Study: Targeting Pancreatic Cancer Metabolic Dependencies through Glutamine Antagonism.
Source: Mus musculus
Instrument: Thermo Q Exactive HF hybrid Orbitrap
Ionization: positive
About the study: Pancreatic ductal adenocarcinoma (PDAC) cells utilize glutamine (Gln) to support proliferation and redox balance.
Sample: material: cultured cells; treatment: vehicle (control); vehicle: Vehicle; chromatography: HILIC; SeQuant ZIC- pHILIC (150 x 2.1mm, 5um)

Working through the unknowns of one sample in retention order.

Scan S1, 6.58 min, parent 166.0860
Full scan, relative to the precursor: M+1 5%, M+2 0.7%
78.0000 = 2, 78.0087 = 4, 78.0231 = 3, 78.0272 = 4, 78.0348 = 3, 78.0394 = 3, 79.0549 = 2, 91.0549 = 3, 93.0707 = 3, 103.0547 = 17 [C8H7+ (loss of CH5NO2)]
120.0811 = 100 [C8H10N+ (loss of CH2O2)], 121.8682 = 2, 121.8866 = 5, 121.9030 = 2, 121.9133 = 3, 121.9220 = 4, 121.9464 = 3, 131.0498 = 2, 166.0867 = 3 [C9H12NO2+ (precursor)]
Interpretation: [M+H]+ of C9H11NO2; best candidate, uncertain: Phenylalanine, NC(Cc1ccccc1)C(=O)O. The call may need more than this one scan. Confidence 0.67.
Chance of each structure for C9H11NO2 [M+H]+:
- Phenylalanine, NC(Cc1ccccc1)C(=O)O: 0.67
- not listed: 0.33

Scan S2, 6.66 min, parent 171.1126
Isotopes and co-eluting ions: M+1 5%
57.0581 = 4, 72.0136 = 2, 72.0449 = 3 [C3H6NO+ (loss of C5H9NO)], 77.9980 = 2, 78.0098 = 7, 78.0224 = 9 [C4H2N2+•], 78.0286 = 7, 78.0327 = 6, 78.0385 = 7, 78.0473 = 4
84.0813 = 5 [C5H10N+ (loss of C3H5NO2)], 89.0716 = 3 [C3H9N2O+ (loss of C5H6O)], 95.9466 = 2, 108.0812 = 4 [C7H10N+ (loss of CH5NO2)], 121.8640 = 3, 121.8887 = 11, 121.9124 = 14, 121.9317 = 10, 121.9429 = 4, 125.1076 = 72 [C7H13N2+ (loss of CH2O2)]
154.0859 = 3, 171.1128 = 100 [C8H15N2O2+ (precursor)]
Interpretation: Ion C8H15N2O2+, likely [M+H]+ of C8H14N2O2; structure open. Confidence 0.80.

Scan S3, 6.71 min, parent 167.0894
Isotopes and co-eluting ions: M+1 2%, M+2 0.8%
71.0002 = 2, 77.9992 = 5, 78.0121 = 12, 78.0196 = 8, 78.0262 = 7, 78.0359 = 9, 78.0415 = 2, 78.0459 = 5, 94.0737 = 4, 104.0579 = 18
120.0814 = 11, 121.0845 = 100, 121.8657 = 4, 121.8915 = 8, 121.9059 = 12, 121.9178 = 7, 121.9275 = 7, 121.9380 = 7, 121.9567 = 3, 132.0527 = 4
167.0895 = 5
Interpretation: Composition C9H12NO2+; not identified further. The selected precursor is its M+1 isotope peak.

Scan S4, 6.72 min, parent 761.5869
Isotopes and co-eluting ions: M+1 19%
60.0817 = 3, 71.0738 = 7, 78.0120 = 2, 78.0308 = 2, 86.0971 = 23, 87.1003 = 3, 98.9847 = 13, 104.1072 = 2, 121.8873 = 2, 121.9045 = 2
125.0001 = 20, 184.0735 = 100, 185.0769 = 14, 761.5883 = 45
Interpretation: Composition C42H83NO8P+; not identified further. Class: Glycerophospholipids. The selected precursor is its M+1 isotope peak. Confidence 0.97.

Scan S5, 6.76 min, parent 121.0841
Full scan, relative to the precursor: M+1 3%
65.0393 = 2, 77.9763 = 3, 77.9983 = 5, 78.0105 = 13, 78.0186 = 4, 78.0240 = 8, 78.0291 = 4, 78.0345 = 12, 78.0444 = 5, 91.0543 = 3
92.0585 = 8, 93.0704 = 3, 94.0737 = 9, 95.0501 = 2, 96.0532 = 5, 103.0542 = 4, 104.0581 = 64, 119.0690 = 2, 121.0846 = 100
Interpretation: Tentative composition C8H10N+. The selected precursor is its M+1 isotope peak.

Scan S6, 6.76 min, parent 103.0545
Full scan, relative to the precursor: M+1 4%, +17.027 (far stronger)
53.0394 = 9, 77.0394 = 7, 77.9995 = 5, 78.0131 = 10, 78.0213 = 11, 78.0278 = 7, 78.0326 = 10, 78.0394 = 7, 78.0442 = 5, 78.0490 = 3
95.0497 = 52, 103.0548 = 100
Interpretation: Tentative composition C8H7+.

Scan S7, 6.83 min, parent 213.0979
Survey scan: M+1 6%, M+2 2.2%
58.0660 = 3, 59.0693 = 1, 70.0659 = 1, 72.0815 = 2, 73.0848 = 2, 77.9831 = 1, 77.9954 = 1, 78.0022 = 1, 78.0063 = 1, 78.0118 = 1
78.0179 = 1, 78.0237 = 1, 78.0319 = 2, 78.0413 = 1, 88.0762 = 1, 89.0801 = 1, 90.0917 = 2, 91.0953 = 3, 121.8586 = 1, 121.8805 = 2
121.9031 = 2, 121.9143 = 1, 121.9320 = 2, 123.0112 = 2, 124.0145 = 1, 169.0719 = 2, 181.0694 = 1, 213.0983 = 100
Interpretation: Composition C7H18NO4S+; not identified further. The selected precursor is its M+1 isotope peak.

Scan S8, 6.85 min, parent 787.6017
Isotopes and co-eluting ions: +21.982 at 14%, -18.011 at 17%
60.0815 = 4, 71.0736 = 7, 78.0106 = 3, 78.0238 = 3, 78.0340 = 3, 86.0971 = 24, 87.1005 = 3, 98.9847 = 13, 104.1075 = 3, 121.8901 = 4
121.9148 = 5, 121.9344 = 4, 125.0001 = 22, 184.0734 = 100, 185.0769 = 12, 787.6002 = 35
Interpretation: Composition C44H85NO8P+; not identified further. The selected precursor is its M+1 isotope peak. Confidence 0.97.

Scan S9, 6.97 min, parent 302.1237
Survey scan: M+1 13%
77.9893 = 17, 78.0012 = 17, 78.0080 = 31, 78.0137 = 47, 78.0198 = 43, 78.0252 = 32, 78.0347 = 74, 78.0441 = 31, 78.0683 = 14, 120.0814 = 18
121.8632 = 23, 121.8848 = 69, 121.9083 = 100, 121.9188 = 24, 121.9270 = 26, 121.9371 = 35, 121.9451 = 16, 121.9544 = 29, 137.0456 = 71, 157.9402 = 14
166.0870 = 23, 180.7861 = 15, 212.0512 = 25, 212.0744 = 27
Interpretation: Not annotated.

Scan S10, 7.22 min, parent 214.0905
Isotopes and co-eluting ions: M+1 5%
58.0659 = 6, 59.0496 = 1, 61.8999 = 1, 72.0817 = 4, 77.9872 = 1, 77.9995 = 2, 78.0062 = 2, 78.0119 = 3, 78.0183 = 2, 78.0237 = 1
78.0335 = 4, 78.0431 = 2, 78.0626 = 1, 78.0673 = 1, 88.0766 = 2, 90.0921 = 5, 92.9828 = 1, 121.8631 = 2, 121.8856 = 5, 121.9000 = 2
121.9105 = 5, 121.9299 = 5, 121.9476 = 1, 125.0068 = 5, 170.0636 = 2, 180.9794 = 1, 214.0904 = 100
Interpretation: No annotation.

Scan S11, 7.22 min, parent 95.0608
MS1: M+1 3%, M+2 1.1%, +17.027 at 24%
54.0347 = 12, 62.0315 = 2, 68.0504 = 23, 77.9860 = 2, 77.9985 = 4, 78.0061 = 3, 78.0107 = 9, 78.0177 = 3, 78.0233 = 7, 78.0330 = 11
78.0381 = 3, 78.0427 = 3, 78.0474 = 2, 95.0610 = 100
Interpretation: Composition C5H7N2+; not identified further.

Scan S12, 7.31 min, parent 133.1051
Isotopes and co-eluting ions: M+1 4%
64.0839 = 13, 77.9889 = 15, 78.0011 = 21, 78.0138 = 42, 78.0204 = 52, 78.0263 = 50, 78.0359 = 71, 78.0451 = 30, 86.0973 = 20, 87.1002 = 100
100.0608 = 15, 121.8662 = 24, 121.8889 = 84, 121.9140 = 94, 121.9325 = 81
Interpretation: Tentative composition C6H14NO2+. The selected precursor is its M+1 isotope peak.

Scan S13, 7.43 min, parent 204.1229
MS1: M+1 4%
57.0346 = 3, 60.0817 = 14 [C3H10N+ (loss of C6H8O4)], 77.9940 = 3, 77.9987 = 7 [C4NO+ (loss of C5H18O3)], 78.0060 = 4, 78.0113 = 13, 78.0233 = 6, 78.0279 = 4, 78.0339 = 13 [C5H4N+ (loss of C4H14O4)], 78.0433 = 6
85.0291 = 100 [C4H5O2+ (loss of C5H13NO2)], 121.8418 = 3, 121.8585 = 3, 121.8675 = 5, 121.8811 = 8, 121.8916 = 5, 121.9057 = 17, 121.9251 = 9, 121.9358 = 7, 121.9549 = 5
145.0501 = 16 [C6H9O4+ (loss of C3H9N)], 204.1234 = 45 [C9H18NO4+ (precursor)]
Interpretation: [M]+ of C9H18NO4; best candidate, uncertain: Acetylcarnitine, CC(=O)OC(CC(=O)O)C[N+](C)(C)C. This scan alone may not settle the call. Confidence 0.54.
Chance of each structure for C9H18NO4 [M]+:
- Acetylcarnitine, CC(=O)OC(CC(=O)O)C[N+](C)(C)C: 0.54
- not listed: 0.46

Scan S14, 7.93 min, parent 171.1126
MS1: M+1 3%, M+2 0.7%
57.0582 = 4, 72.0451 = 2, 77.9968 = 5, 78.0018 = 2, 78.0087 = 12, 78.0209 = 7, 78.0250 = 3, 78.0305 = 9, 78.0396 = 5, 78.0446 = 3
84.0815 = 5 [C5H10N+ (loss of C3H5NO2)], 89.0715 = 2, 108.0812 = 4 [C7H10N+ (loss of CH5NO2)], 121.8373 = 2, 121.8625 = 5, 121.8760 = 4, 121.8865 = 11, 121.9101 = 8, 121.9177 = 6, 121.9283 = 10
121.9468 = 4, 125.1076 = 69 [C7H13N2+ (loss of CH2O2)], 126.0556 = 2, 127.8836 = 2, 130.0501 = 2, 143.1183 = 3, 153.1026 = 3, 171.1129 = 100 [C8H15N2O2+ (precursor)]
Interpretation: Ion C8H15N2O2+, likely [M+H]+ of C8H14N2O2; structure open. Confidence 0.80.

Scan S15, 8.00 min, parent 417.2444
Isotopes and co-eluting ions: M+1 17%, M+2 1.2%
60.0451 = 4 [C2H6NO+], 60.0565 = 1, 69.0706 = 3 [C5H9+], 70.0659 = 10 [C4H8N+], 77.9945 = 2, 77.9995 = 2, 78.0066 = 4, 78.0122 = 2, 78.0192 = 4 [CH4NO3+], 78.0239 = 2
78.0285 = 4, 78.0346 = 3 [C5H4N+], 78.0440 = 2, 78.0647 = 1, 86.0971 = 26 [C5H12N+], 112.0873 = 2 [C5H10N3+], 116.0707 = 2 [C5H10NO2+], 121.8394 = 1, 121.8526 = 1, 121.8647 = 2
121.8793 = 2, 121.8899 = 3, 121.9028 = 6, 121.9135 = 3, 121.9218 = 3, 121.9334 = 5, 121.9523 = 2, 121.9906 = 1, 156.1130 = 3, 158.0922 = 3
175.1191 = 11 [C6H15N4O2+], 225.1229 = 4, 271.1768 = 5 [C12H23N4O3+ (loss of C5H10N2O3)], 351.3548 = 2, 399.2368 = 2 [C17H31N6O5+ (loss of H2O)], 417.2454 = 100 [C17H33N6O6+ (precursor)]
Interpretation: Ion C17H33N6O6+, likely [M+H]+ of C17H32N6O6; structure open. Confidence 0.76.
Chance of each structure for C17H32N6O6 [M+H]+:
- CC(C)CC(NC(=O)CCC(N)C(=O)O)C(=O)NC(CCCN=C(N)N)C(=O)O: 0.16
- glutamylleucylarginine, CC(C)CC(NC(=O)C(N)CCC(=O)O)C(=O)NC(CCCN=C(N)N)C(=O)O: 0.03
- leucylglutamylarginine, CC(C)CC(N)C(=O)NC(CCC(=O)O)C(=O)NC(CCCN=C(N)N)C(=O)O: 0.03
- not listed: 0.78

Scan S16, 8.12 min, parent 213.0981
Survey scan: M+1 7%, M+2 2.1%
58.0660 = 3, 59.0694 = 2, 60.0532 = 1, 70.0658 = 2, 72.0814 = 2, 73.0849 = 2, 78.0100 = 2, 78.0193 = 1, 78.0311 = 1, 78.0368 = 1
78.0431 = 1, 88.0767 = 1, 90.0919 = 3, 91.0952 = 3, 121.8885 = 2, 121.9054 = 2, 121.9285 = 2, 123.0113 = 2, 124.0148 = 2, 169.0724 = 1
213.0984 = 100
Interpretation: Composition C7H18NO4S+; not identified further. The selected precursor is its M+1 isotope peak. Confidence 0.98.
